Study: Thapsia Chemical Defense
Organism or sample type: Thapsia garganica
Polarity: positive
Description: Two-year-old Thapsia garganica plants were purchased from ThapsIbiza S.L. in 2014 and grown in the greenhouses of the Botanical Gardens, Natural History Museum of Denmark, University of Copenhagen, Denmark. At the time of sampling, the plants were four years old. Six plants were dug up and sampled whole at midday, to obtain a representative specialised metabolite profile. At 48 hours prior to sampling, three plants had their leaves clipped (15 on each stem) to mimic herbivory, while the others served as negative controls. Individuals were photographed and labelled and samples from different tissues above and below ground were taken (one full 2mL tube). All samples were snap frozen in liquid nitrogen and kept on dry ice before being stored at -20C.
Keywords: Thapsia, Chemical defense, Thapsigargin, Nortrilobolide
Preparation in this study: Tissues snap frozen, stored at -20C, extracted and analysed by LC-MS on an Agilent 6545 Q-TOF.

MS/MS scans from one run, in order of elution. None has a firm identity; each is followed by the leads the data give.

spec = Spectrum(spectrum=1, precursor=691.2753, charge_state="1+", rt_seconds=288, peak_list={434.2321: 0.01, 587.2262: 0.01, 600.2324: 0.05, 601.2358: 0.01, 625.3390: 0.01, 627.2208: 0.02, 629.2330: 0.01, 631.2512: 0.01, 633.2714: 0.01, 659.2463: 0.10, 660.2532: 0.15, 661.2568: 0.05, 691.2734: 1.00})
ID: Ion C37H40N4NaO8+, likely [M+Na]+ of C37H40N4O8; structure open. This ion alone may not settle the call. (p = 0.75).
Annotated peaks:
  631.2512 C35H36N4NaO6+
  659.2463 C36H36N4NaO7+
  660.2532 C36H37N4NaO7+•
  691.2734 C37H40N4NaO8+ precursor

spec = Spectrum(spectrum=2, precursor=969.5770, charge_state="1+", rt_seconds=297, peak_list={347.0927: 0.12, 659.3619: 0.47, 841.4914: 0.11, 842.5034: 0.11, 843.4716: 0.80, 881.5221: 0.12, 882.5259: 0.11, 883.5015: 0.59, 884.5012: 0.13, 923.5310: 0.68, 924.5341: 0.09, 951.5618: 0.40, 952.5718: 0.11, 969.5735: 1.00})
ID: Neutral losses: H2O to 951.5618, C2H6O to 923.5310.

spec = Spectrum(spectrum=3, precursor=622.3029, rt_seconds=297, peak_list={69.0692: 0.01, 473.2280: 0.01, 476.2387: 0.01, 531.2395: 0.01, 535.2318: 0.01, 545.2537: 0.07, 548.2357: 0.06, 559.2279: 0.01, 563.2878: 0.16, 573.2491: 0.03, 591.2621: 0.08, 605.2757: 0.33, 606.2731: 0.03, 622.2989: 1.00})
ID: Tentative composition C36H40N5O5+. (p = 0.55).
Annotated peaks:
  476.2387 C29H34NO5+
  531.2395 C33H31N4O3+
  545.2537 C34H33N4O3+
  573.2491 C35H33N4O4+
  591.2621 C35H35N4O5+
  605.2757 C36H37N4O5+
  606.2731 C35H36N5O5+
  622.2989 C36H40N5O5+ precursor

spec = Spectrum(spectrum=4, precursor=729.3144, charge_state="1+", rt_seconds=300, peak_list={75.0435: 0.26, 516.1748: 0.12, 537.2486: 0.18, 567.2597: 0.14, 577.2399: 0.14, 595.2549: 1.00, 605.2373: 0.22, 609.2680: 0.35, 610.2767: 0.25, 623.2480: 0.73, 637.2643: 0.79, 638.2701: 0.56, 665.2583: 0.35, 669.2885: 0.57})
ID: Neutral losses: C6H10O5 to 567.2597. Low-mass fragments fit 75.0435 C3H7O2+. Candidate ion formulas, none certain: C39H45N4O10+ (score 0.16, explains 100%).

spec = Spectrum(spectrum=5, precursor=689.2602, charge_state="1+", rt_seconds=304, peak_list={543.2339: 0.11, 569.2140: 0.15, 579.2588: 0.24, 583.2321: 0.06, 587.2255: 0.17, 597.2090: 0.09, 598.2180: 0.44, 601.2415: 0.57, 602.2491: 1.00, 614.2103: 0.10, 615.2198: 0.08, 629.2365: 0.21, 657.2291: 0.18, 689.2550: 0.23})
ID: Ion C37H38N4NaO8+, likely [M+Na]+ of C37H38N4O8; structure open. This ion alone may not settle the call. (p = 0.89).
Annotated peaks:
  614.2103 C36H33NNaO7+
  629.2365 C35H34N4NaO6+
  657.2291 C36H34N4NaO7+
  689.2550 C37H38N4NaO8+ precursor

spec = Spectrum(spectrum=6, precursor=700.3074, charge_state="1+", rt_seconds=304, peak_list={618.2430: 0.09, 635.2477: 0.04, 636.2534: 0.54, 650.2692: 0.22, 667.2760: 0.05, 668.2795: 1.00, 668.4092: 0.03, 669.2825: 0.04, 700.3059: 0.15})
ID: Ion C38H43N4O9+, likely [M+H]+ of C38H42N4O9; structure open. What was isolated is the M+1 isotope of that ion. (p = 0.71)

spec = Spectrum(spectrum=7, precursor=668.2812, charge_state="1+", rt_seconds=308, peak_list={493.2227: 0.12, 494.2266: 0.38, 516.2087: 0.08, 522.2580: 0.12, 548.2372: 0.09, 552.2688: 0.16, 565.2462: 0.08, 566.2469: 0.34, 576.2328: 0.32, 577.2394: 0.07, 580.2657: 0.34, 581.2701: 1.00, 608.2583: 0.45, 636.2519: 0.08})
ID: Tentative composition C37H39N4O8+. What was isolated is the M+1 isotope of that ion.

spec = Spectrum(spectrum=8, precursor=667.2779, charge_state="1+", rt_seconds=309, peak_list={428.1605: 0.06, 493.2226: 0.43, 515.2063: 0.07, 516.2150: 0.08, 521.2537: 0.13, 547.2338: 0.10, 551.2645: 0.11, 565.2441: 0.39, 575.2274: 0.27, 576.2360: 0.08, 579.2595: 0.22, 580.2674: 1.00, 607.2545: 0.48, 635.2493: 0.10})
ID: Ion C37H39N4O8+, likely [M+H]+ of C37H38N4O8; structure open. This scan alone may not settle the call. (p = 0.74).
Annotated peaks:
  428.1605 C25H22N3O4+
  565.2441 C33H33N4O5+
  575.2274 C34H31N4O5+
  579.2595 C34H35N4O5+
  607.2545 C35H35N4O6+
  635.2493 C36H35N4O7+

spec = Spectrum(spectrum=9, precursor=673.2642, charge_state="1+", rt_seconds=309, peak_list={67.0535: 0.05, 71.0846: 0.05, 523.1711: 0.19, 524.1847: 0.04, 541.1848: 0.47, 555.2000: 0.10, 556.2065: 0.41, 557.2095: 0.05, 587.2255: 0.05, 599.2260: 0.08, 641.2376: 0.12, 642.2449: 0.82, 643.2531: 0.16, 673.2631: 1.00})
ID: Neutral losses: CH2O to 643.2531, CH4O to 641.2376. Low-mass fragments fit 71.0846 C5H11+.

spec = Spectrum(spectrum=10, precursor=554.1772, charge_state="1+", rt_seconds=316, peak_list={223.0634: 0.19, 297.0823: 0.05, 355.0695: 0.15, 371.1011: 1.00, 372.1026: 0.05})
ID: Reads as siloxane background ion. (p = 0.95)

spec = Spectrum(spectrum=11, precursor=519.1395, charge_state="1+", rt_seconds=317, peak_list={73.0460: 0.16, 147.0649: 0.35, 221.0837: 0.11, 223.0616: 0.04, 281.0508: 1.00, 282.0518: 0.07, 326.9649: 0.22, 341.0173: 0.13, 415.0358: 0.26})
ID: Reads as siloxane background ion. (p = 0.95)

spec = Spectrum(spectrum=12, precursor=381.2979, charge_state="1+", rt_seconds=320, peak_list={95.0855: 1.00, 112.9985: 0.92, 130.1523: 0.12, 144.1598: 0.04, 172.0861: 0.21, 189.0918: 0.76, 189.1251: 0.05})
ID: Ion formula C21H42NaO4+; adduct and structure open. This ion alone may not settle the call.

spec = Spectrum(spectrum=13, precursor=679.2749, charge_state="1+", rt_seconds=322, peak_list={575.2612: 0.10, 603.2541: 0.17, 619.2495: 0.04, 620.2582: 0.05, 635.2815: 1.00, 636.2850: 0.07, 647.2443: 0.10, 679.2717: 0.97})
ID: Tentative composition C36H40N4NaO8+. (p = 0.50).
Structure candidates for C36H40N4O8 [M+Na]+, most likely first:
  Cc1c2[nH]c(c1CCC(=O)O)C=c1[nH]c(c(CCC(=O)O)c1C)=Cc1[nH]c(c(CCC(=O)O)c1C)C=c1[nH]c(c(CCC(=O)O)c1C)=C2: 8%
  CCc1c(C)c2cc3[nH]c(cc4nc(c(CC(=O)OC)c5nc(cc1[nH]2)C(C)=C5C(=O)OC)C(CCC(=O)OC)C4C)c(C)c3C(=O)O: 4%
  other: 88%
Annotated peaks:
  635.2815 C35H40N4NaO6+
  647.2443 C35H36N4NaO7+
  679.2717 C36H40N4NaO8+ precursor

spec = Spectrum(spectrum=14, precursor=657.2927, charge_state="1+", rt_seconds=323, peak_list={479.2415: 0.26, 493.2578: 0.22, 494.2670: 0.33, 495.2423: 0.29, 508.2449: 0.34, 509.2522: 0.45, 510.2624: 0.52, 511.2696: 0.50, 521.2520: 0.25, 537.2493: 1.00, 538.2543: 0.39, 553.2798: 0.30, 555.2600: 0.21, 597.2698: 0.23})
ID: Ion C36H41N4O8+, likely [M+H]+ of C36H40N4O8; structure open. (p = 0.71).
Annotated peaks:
  555.2600 C32H35N4O5+
  597.2698 C34H37N4O6+

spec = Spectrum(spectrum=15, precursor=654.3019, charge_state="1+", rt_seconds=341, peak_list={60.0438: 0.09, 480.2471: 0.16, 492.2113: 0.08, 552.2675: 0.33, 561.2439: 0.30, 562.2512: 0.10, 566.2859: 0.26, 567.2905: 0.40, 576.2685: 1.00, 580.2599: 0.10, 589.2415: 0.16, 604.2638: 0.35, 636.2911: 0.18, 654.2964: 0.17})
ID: Neutral losses: H2O to 636.2911. Low-mass fragments fit 60.0438 C2H6NO+. Candidate ion formulas, none certain: C34H44N3O10+ (score 0.11, explains 96%).

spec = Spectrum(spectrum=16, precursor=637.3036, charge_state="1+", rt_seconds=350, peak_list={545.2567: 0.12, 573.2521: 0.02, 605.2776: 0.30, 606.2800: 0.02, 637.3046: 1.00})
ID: Ion C37H41N4O6+, likely [M+H]+ of C37H40N4O6; structure open. (p = 0.78).
Structure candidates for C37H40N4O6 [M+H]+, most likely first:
  C=Cc1c2[nH]c(c1C)C=C1NC(=C3c4[nH]c(c(C)c4C(=O)C3C(=O)OC)C=c3[nH]c(c(C=O)c3CC)=C2)C(CCC(=O)OCC)C1C: 8%
  C=Cc1c(C)c2cc3nc(c(CC(=O)OC)c4nc(cc5[nH]c(cc1[nH]2)c(C)c5CC)C(C)=C4C(=O)OC)C(CCC(=O)OC)=C3C (in silico): 8%
  other: 84%
Annotated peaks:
  545.2567 C34H33N4O3+
  573.2521 C35H33N4O4+
  605.2776 C36H37N4O5+
  637.3046 C37H41N4O6+ precursor

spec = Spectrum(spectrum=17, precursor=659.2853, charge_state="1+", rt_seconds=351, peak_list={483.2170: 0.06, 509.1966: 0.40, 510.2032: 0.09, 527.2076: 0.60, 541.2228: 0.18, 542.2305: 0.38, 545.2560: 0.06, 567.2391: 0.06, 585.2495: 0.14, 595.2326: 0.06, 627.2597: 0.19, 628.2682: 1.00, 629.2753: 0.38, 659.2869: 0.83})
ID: Ion C37H40N4NaO6+, likely [M+Na]+ of C37H40N4O6; structure open. Class: Tetrapyrroles and derivatives. (p = 0.72).
Structure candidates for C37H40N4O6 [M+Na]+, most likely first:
  C=CC1=C(C)C2=CC3=NC(=C(CC(=O)OC)C4=NC(=CC5=NC(=CC1=N2)C(C)=C5CC)C(C)=C4C(=O)OC)C(CCC(=O)OC)C3C: 19%
  C=Cc1c2[nH]c(c1C)C=C1NC(=C3c4[nH]c(c(C)c4C(=O)C3C(=O)OC)C=c3[nH]c(c(C=O)c3CC)=C2)C(CCC(=O)OCC)C1C: 19%
  other: 62%
Annotated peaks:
  545.2560 C34H33N4O3+
  627.2597 C36H36N4NaO5+
  628.2682 C36H37N4NaO5+•
  629.2753 C36H38N4NaO5+
  659.2869 C37H40N4NaO6+ precursor

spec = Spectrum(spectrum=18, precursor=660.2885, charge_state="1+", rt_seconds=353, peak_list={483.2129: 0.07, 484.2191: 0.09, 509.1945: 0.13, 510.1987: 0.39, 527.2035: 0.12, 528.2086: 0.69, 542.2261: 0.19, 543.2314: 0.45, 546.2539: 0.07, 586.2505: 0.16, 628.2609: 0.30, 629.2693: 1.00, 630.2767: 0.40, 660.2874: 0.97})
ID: Tentative composition C37H40N4NaO6+. What was isolated is the M+1 isotope of that ion. (p = 0.68)

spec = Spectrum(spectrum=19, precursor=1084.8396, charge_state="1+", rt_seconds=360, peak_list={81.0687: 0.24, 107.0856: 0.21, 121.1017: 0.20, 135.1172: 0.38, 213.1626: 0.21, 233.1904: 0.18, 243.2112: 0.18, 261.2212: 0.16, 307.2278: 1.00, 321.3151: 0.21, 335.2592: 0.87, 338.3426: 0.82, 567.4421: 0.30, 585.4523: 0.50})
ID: Low-mass fragments fit 135.1172 C10H15+, 121.1017 C9H13+, 107.0856 C8H11+.

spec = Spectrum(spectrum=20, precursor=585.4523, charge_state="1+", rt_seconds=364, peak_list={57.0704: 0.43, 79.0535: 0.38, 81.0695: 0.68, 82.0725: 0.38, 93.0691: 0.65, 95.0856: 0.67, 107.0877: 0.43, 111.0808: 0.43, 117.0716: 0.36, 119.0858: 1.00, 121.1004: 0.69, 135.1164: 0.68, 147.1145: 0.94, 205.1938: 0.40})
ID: Tentative composition C37H61O5+. (p = 0.80).
Annotated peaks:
  57.0704 C4H9+
  79.0535 C6H7+
  81.0695 C6H9+
  93.0691 C7H9+
  95.0856 C7H11+
  111.0808 C7H11O+
  119.0858 C9H11+
  121.1004 C9H13+
  135.1164 C10H15+
  205.1938 C15H25+

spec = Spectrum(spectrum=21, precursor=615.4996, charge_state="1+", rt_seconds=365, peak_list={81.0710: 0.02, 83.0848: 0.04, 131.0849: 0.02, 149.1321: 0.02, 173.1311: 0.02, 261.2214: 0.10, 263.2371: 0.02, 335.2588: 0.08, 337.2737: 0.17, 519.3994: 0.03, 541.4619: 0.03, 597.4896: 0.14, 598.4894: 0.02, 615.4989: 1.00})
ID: Ion C39H67O5+, likely [M+H]+ of C39H66O5; structure open. (p = 0.96).
Annotated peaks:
  83.0848 C6H11+
  131.0849 C10H11+
  149.1321 C11H17+
  173.1311 C13H17+
  261.2214 C18H29O+
  263.2371 C18H31O+
  335.2588 C21H35O3+
  337.2737 C21H37O3+
  541.4619 C36H61O3+
  597.4896 C39H65O4+
  615.4989 C39H67O5+ precursor

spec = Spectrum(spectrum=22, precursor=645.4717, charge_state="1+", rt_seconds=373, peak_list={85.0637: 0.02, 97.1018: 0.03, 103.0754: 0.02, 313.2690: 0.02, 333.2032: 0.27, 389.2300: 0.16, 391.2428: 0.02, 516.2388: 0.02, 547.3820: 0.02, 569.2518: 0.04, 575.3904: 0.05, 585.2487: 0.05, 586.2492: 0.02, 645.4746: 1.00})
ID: Tentative composition C39H65O7+. (p = 0.55).
Annotated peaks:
  85.0637 C5H9O+
  97.1018 C7H13+
  103.0754 C5H11O2+
  333.2032 C20H29O4+
  389.2300 C23H33O5+
  575.3904 C34H55O7+
  645.4746 C39H65O7+ precursor

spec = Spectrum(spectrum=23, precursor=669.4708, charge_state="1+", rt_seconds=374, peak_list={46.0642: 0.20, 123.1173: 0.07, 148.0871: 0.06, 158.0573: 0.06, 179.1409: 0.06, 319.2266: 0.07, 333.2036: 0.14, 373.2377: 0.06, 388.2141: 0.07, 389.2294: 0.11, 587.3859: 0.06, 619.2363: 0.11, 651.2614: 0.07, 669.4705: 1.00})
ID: Tentative composition C39H66NaO7+. This spectrum alone may not be enough to confirm it.

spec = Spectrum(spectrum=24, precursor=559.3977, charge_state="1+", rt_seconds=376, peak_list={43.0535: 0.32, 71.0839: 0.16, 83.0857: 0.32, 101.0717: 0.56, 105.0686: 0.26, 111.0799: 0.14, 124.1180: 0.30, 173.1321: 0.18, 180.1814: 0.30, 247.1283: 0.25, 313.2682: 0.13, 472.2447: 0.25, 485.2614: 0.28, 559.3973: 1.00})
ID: Tentative composition C34H55O6+. This scan alone may not settle the call.

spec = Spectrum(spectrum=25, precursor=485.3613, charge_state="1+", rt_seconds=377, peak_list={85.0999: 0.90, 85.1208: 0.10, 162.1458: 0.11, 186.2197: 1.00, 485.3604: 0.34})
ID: Tentative composition C29H50NaO4+. This ion alone may not settle the call.

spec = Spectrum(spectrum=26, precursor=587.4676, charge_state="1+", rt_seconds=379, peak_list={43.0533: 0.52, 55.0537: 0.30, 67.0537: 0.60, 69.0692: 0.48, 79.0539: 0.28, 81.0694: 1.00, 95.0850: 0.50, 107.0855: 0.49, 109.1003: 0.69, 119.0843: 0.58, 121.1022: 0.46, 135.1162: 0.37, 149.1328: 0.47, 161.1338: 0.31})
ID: Tentative composition C37H63O5+. (p = 0.53).
Annotated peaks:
  43.0533 C3H7+
  55.0537 C4H7+
  67.0537 C5H7+
  69.0692 C5H9+
  79.0539 C6H7+
  81.0694 C6H9+
  95.0850 C7H11+
  107.0855 C8H11+
  109.1003 C8H13+
  119.0843 C9H11+
  135.1162 C10H15+
  149.1328 C11H17+

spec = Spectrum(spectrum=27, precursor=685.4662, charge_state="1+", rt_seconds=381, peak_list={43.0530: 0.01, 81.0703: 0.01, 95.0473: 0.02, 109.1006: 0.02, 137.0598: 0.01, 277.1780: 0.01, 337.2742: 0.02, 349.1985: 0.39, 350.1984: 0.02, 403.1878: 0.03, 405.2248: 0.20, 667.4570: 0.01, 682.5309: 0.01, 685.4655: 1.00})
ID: Low-mass fragments fit 109.1006 C8H13+. Candidate ion formulas, none certain: C39H66NaO8+ (score 0.19, explains 82%).

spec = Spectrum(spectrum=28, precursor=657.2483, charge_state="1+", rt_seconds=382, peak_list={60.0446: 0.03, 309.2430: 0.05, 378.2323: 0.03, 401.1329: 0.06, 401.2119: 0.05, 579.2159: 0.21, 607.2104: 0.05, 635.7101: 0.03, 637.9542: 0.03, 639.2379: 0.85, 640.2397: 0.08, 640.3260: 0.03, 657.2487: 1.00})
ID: Neutral losses: H2O to 639.2379. Candidate ion formulas, none certain: C41H37O8+ (score 0.86, explains 63%). Top candidate: [M+H]+ of C41H36O8. Under C41H37O8+: fragment formulas: 639.2379 C41H35O7+, 607.2104 C40H31O6+, 579.2159 C39H31O5+, 401.2119 C27H29O3+, 401.1329 C32H17+.

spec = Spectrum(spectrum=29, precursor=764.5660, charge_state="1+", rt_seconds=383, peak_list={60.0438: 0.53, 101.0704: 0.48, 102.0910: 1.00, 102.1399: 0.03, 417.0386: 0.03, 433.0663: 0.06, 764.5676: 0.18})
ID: Low-mass fragments fit 101.0704 C4H9N2O+, 60.0438 C2H6NO+.
